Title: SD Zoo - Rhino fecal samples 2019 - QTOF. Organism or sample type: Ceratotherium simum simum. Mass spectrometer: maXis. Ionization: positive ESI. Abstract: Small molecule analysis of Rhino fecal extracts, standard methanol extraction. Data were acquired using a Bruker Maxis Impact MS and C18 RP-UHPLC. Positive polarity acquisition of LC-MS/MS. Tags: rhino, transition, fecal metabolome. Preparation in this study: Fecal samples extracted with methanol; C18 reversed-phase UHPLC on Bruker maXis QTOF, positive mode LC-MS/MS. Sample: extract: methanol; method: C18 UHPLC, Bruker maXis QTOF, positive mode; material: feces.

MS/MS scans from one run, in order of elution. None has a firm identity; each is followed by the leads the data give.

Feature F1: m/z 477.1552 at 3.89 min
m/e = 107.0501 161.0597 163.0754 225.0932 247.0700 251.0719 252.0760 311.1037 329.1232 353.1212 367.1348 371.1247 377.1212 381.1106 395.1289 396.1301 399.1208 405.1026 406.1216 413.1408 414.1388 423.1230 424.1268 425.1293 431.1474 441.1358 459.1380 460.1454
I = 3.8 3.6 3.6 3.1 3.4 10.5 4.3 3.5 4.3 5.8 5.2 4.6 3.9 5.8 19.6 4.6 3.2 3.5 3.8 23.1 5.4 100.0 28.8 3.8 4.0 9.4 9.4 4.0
Precursor loses 3 H2O to 423.1230, CH2O2 + H2O to 413.1408. C27H25O8+; most likely C27H24O8 as [M+H]+. No structure assigned.

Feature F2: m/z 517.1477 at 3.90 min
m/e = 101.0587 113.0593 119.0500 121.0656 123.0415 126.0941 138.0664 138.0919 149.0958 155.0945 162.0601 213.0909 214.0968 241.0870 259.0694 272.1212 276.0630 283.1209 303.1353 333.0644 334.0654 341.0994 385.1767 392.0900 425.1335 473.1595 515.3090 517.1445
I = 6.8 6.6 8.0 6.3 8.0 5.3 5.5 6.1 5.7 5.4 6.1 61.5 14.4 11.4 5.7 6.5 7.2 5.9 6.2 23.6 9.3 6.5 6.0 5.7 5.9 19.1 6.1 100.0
Precursor loses CO2 to 473.1595. By mass alone: 121.0656 C8H9O+. Formula: undetermined. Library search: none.

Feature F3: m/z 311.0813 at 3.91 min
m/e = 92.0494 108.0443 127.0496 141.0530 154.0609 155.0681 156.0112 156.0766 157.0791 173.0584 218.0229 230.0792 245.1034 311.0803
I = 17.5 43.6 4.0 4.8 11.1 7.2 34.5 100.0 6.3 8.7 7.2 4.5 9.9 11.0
Likely Sulfadimethoxine, COc1cc(NS(=O)(=O)c2ccc(N)cc2)nc(OC)n1 (C12H14N4O4S, [M+H]+). Class: Benzene and substituted derivatives.
Chance of each structure for C12H14N4O4S [M+H]+: Sulfadimethoxine, COc1cc(NS(=O)(=O)c2ccc(N)cc2)nc(OC)n1 0.79 | sulphamoprine, COc1cc(OC)nc(NS(=O)(=O)c2ccc(N)cc2)n1 0.09 | Sulfadoxine, COc1ncnc(NS(=O)(=O)c2ccc(N)cc2)c1OC 0.05 | not listed 0.07
